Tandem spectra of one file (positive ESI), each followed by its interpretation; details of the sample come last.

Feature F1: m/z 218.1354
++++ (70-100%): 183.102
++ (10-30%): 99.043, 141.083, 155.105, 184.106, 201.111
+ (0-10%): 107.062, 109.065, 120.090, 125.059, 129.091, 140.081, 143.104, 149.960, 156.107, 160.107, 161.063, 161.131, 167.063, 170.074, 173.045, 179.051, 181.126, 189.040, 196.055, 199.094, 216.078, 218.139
Low-mass fragments fit 160.107 C6H14N3O2+. Elutes at 72 s.

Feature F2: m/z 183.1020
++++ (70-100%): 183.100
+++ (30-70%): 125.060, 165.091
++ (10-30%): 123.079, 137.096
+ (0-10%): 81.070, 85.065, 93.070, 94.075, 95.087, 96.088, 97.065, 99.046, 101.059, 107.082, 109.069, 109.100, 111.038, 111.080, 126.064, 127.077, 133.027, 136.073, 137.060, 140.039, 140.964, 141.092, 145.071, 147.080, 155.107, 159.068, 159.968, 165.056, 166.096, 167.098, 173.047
Composition C10H15O3+; not identified further. A better scan would help confirm this. (p = 0.98). Elutes at 78 s.
Fragment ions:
183.100: C10H15O3+ precursor
165.091: C10H13O2+ (H2O lost)
147.080: C10H11O+ (2 H2O lost)
137.096: C9H13O+ (CH2O2 lost)
125.060: C7H9O2+ (C3H6O lost)
97.065: C6H9O+ (C4H6O2 lost)
93.070: C7H9+ (C3H6O3 lost)
85.065: C5H9O+ (C5H6O2 lost)
81.070: C6H9+

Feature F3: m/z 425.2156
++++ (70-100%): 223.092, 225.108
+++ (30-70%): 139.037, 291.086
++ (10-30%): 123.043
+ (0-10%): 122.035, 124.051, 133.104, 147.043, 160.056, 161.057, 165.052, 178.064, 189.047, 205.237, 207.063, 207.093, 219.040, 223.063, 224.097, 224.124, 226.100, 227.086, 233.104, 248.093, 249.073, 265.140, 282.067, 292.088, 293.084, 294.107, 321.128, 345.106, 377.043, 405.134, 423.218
Ion formula probably C20H34NaO8+. A better scan would help confirm this. Elutes at 76 s.

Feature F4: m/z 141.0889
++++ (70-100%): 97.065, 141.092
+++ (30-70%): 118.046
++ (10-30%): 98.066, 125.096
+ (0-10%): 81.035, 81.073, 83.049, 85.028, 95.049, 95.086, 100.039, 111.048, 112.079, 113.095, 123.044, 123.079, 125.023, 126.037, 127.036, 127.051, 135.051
Low-mass fragments fit 125.096 C8H13O+, 97.065 C6H9O+. Elutes at 56 s.

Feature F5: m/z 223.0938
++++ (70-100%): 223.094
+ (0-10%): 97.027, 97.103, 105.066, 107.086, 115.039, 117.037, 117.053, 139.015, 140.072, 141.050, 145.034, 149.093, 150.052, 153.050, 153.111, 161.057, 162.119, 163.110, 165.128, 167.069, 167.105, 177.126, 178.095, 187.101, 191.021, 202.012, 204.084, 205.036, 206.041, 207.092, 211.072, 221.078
Ion formula probably C10H16NaO4+. A better scan would help confirm this. Elutes at 65 s.

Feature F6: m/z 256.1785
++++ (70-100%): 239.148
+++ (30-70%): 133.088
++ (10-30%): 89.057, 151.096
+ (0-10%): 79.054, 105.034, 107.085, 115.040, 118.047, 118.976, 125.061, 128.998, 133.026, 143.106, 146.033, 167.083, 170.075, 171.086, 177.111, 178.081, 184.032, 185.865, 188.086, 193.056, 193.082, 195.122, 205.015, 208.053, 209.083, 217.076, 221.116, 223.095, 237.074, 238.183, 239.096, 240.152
Low-mass fragments fit 107.085 C8H11+, 79.054 C6H7+. Elutes at 55 s.

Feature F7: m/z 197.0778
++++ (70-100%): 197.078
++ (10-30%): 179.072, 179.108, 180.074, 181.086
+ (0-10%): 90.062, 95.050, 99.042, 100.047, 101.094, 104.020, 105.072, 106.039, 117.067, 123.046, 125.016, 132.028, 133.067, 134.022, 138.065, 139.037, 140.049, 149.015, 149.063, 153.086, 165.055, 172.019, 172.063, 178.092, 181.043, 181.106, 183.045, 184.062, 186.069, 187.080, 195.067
Ion formula probably C8H14NaO4+. This spectrum alone may not be enough to confirm it. Elutes at 62 s.

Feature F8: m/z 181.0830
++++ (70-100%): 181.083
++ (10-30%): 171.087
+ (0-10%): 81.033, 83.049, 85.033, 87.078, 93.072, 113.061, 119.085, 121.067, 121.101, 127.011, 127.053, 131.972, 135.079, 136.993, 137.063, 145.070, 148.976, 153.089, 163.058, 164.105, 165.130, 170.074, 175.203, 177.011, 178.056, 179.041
Ion formula probably C8H14NaO3+. A better scan would help confirm this. Elutes at 55 s.

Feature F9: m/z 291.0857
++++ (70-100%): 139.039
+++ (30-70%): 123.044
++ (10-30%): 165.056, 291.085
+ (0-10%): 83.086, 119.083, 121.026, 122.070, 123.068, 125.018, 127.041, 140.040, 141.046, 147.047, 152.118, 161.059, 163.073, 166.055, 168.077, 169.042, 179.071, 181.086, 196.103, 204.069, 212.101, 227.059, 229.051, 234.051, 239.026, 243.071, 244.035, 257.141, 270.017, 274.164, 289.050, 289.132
Tentatively epicatechin, Oc1cc(O)c2c(c1)OC(c1ccc(O)c(O)c1)C(O)C2 or a related isomer (C15H14O6, [M+H]+). (p = 0.55). Elutes at 68 s.
Fragment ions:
291.085: C15H15O6+ precursor
161.059: C10H9O2+
139.039: C7H7O3+
123.044: C7H7O2+
Chance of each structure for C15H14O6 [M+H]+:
epicatechin, Oc1cc(O)c2c(c1)OC(c1ccc(O)c(O)c1)C(O)C2: 35%
3`,4,4`,5,7-Pentahydroxyflavan, Oc1cc(O)c2c(c1)OC(c1ccc(O)c(O)c1)CC2O: 3%
other: 62%

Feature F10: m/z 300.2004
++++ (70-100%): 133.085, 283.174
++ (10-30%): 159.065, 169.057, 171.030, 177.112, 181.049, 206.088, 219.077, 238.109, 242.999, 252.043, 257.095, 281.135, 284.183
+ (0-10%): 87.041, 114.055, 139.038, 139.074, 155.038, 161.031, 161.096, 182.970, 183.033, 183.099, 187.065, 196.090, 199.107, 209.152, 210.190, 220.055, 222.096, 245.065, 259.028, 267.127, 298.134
Tentatively Hexaethylene glycol, OCCOCCOCCOCCOCCOCCO (C12H26O7, [M+NH4]+). A better scan would help confirm this. (p = 0.50). Elutes at 82 s.
Fragment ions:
283.174: C12H27O7+ (NH3 lost)
161.096: C11H13O+
159.065: C7H11O4+
139.074: C8H11O2+
139.038: C7H7O3+
133.085: C6H13O3+
Chance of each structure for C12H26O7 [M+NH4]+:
Hexaethylene glycol, OCCOCCOCCOCCOCCOCCO: 50%
other: 50%

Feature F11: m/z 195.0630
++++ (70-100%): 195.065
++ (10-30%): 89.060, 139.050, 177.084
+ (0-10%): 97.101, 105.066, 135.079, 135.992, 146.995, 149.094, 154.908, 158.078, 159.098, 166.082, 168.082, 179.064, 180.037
Low-mass fragments fit 139.050 C6H7N2O2+, 105.066 C3H9N2O2+, 89.060 C4H9O2+. Often a marker: 89.060 (polyethylene glycol unit); isomers are possible. Elutes at 58 s.

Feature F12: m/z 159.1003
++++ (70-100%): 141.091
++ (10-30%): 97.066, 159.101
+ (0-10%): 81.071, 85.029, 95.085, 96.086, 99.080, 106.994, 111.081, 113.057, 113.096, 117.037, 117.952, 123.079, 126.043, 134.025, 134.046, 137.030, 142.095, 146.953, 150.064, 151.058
Low-mass fragments fit 141.091 C8H13O2+, 113.096 C7H13O+, 95.085 C7H11+. Elutes at 61 s.

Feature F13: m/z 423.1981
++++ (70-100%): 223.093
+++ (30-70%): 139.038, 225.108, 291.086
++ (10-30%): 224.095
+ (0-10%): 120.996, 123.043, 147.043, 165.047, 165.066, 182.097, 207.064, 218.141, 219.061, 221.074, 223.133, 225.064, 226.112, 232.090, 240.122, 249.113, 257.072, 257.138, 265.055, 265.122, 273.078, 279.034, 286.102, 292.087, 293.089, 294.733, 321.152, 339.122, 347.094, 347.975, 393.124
Ion formula probably C20H32NaO8+. A better scan would help confirm this. (p = 0.69). Elutes at 80 s.
Fragment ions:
225.108: C10H18NaO4+
223.093: C10H16NaO4+
207.064: C11H11O4+
147.043: C9H7O2+
139.038: C7H7O3+
123.043: C7H7O2+

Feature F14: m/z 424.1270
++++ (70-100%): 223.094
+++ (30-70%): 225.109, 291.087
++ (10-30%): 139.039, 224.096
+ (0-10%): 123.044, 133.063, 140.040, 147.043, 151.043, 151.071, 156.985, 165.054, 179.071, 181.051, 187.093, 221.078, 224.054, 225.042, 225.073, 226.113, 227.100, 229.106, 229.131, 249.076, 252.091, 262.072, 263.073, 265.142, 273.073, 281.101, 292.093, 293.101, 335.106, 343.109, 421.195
Low-mass fragments fit 139.039 C7H7O3+, 123.044 C7H7O2+. Elutes at 82 s.

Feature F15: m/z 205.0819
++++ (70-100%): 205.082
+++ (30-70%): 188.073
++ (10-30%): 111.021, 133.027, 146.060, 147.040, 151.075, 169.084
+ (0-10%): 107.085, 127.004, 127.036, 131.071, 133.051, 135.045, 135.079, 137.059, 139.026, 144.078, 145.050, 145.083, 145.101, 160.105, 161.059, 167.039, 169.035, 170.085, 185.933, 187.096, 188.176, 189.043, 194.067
Low-mass fragments fit 151.075 C9H11O2+, 145.050 C7H5N4+, 107.085 C8H11+. Elutes at 59 s.
